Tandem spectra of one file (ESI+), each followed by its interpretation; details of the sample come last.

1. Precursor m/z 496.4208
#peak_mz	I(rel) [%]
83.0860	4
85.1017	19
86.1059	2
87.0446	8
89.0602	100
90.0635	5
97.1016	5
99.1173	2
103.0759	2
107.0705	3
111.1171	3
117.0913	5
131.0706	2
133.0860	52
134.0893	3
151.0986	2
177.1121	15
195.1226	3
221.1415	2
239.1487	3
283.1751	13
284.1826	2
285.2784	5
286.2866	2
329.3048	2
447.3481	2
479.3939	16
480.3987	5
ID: [M+NH4]+ of C26H54O7; a weak lead is 3,6,9,12,15,18-Hexaoxadotriacontan-1-ol, CCCCCCCCCCCCCCOCCOCCOCCOCCOCCOCCO or something close to it. Observed at 6.1 min.
Chance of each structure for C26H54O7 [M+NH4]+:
- 3,6,9,12,15,18-Hexaoxadotriacontan-1-ol, CCCCCCCCCCCCCCOCCOCCOCCOCCOCCOCCO: 0.59
- not listed: 0.41
Peaks:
- 479.3939 = C26H55O7+
- 283.1751 = C12H27O7+
- 117.0913 = C6H13O2+
- 97.1016 = C7H13+
- 87.0446 = C4H7O2+
- 85.1017 = C6H13+

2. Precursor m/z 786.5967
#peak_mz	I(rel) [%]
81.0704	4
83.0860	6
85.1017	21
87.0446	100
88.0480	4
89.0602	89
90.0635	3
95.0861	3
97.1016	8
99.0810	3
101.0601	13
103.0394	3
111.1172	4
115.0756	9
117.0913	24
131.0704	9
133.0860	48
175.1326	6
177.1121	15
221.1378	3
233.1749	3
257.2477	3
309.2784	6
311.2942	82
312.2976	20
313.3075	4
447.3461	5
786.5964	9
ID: C40H84NO13+; most likely C40H80O13 as [M+NH4]+. No structure assigned. A better scan would help confirm this. Observed at 6.1 min.
Chance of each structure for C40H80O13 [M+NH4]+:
- CCCCCCCCCCCCCCCCCC(=O)OCCOCCOCCOCCOCCOCCOCCOCCOCCOCCOCCO: 0.36
- not listed: 0.64
Peaks:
- 786.5964 = C40H84NO13+ precursor
- 311.2942 = C20H39O2+
- 309.2784 = C20H37O2+
- 177.1121 = C8H17O4+
- 175.1326 = C9H19O3+
- 131.0704 = C6H11O3+
- 117.0913 = C6H13O2+
- 115.0756 = C6H11O2+
- 101.0601 = C5H9O2+
- 97.1016 = C7H13+
- 89.0602 = C4H9O2+
- 87.0446 = C4H7O2+
- 85.1017 = C6H13+
- 83.0860 = C6H11+

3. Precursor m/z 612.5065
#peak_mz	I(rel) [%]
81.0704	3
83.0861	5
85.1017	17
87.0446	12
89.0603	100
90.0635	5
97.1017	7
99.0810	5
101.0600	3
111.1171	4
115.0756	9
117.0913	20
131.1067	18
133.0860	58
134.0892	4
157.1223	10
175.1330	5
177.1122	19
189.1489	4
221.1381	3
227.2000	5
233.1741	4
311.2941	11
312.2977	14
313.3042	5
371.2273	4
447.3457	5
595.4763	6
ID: C32H70NO9+; most likely C32H66O9 as [M+NH4]+. No structure assigned. A better scan would help confirm this. Observed at 6.1 min.
Chance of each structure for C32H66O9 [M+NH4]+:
- CCCCCCCCCCCCCCCCOCCOCCOCCOCCOCCOCCOCCOCCO: 0.38
- not listed: 0.62
Peaks:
- 371.2273 = C16H35O9+
- 311.2941 = C20H39O2+
- 227.2000 = C14H27O2+
- 175.1330 = C9H19O3+
- 157.1223 = C9H17O2+
- 131.1067 = C7H15O2+
- 117.0913 = C6H13O2+
- 115.0756 = C6H11O2+
- 99.0810 = C6H11O+
- 97.1017 = C7H13+
- 87.0446 = C4H7O2+
- 85.1017 = C6H13+
- 83.0861 = C6H11+

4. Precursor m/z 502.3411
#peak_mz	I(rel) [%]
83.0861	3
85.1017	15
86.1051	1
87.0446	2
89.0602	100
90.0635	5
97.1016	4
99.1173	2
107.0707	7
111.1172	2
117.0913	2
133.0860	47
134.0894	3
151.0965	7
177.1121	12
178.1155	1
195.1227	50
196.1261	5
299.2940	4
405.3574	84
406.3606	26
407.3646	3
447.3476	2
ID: [M+NH4]+ of C23H48O8S; a weak lead is CCCCCCCCCCCCCCCOCCOCCOCCOCCOS(=O)(=O)O or something close to it. Observed at 6.2 min.
Chance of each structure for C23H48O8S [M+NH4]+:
- CCCCCCCCCCCCCCCOCCOCCOCCOCCOS(=O)(=O)O: 0.65
- not listed: 0.35
Peaks:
- 405.3574 = C23H49O5+
- 195.1227 = C8H19O5+
- 177.1121 = C8H17O4+
- 151.0965 = C6H15O4+
- 107.0707 = C4H11O3+
- 89.0602 = C4H9O2+
- 85.1017 = C6H13+

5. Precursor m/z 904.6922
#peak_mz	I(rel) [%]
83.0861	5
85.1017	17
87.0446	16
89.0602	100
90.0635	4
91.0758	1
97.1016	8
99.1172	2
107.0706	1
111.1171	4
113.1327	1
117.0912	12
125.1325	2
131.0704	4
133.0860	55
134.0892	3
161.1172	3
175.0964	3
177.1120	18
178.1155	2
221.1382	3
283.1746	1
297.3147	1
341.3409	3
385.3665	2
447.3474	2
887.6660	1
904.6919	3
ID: C46H98NO15+; most likely C46H94O15 as [M+NH4]+. No structure assigned. Observed at 6.2 min.
Chance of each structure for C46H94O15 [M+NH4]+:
- CCCCCCCCCCCCCCCCCCOCCOCCOCCOCCOCCOCCOCCOCCOCCOCCOCCOCCOCCOCCO: 0.48
- not listed: 0.52
Peaks:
- 904.6919 = C46H98NO15+ precursor
- 177.1120 = C8H17O4+
- 131.0704 = C6H11O3+
- 117.0912 = C6H13O2+
- 111.1171 = C8H15+
- 97.1016 = C7H13+
- 89.0602 = C4H9O2+
- 87.0446 = C4H7O2+
- 85.1017 = C6H13+
- 83.0861 = C6H11+

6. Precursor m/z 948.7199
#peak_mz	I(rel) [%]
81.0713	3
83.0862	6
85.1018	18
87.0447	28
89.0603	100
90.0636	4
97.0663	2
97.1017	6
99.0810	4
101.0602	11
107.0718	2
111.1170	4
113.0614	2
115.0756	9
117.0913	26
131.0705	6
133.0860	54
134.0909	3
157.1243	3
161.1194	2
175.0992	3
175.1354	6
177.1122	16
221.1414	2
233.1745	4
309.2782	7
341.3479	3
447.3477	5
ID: C48H102NO16+; most likely C48H98O16 as [M+NH4]+. No structure assigned. Observed at 6.3 min.
Chance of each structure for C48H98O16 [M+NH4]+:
- CCCCCCCCCCCCCCCCCCOCCOCCOCCOCCOCCOCCOCCOCCOCCOCCOCCOCCOCCOCCOCCO: 0.48
- not listed: 0.52
Peaks:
- 447.3477 = C28H47O4+
- 309.2782 = C20H37O2+
- 177.1122 = C8H17O4+
- 131.0705 = C6H11O3+
- 117.0913 = C6H13O2+
- 115.0756 = C6H11O2+
- 111.1170 = C8H15+
- 101.0602 = C5H9O2+
- 97.1017 = C7H13+
- 89.0603 = C4H9O2+
- 87.0447 = C4H7O2+
- 85.1018 = C6H13+
- 83.0862 = C6H11+

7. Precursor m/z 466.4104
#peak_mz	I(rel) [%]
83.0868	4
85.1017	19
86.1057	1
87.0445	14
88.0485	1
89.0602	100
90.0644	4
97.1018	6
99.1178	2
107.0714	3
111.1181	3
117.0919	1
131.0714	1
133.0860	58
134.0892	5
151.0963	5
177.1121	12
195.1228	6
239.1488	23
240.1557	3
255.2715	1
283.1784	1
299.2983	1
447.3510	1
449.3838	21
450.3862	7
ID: [M+NH4]+ of C25H52O6; a weak lead is CCCCCCCCCCCCCCCOCCOCCOCCOCCOCCO or something close to it. Observed at 6.4 min.
Chance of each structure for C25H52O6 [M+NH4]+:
- CCCCCCCCCCCCCCCOCCOCCOCCOCCOCCO: 0.54
- not listed: 0.46
Peaks:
- 449.3838 = C25H53O6+
- 239.1488 = C10H23O6+
- 195.1228 = C8H19O5+
- 151.0963 = C6H15O4+
- 97.1018 = C7H13+
- 87.0445 = C4H7O2+
- 85.1017 = C6H13+

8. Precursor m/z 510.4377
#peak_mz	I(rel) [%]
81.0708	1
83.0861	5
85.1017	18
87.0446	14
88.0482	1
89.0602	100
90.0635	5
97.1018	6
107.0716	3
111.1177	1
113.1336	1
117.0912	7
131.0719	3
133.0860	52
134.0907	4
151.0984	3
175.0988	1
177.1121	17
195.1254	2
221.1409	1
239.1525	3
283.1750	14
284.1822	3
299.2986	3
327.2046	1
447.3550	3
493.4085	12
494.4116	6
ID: [M+NH4]+ of C27H56O7; a weak lead is CCCCCCCCCCCCCCCOCCOCCOCCOCCOCCOCCO or something close to it. Observed at 6.4 min.
Chance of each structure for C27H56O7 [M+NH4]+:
- CCCCCCCCCCCCCCCOCCOCCOCCOCCOCCOCCO: 0.51
- not listed: 0.49
Peaks:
- 493.4085 = C27H57O7+
- 283.1750 = C12H27O7+
- 117.0912 = C6H13O2+
- 97.1018 = C7H13+
- 87.0446 = C4H7O2+
- 85.1017 = C6H13+
- 83.0861 = C6H11+

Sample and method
Organism: Homo sapiens
Acquired on: Q Exactive
Study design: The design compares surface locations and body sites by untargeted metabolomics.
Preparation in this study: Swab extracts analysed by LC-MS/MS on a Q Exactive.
Area: right
Material: skin swab
Data set: MS Human habitat Group 3
Keywords: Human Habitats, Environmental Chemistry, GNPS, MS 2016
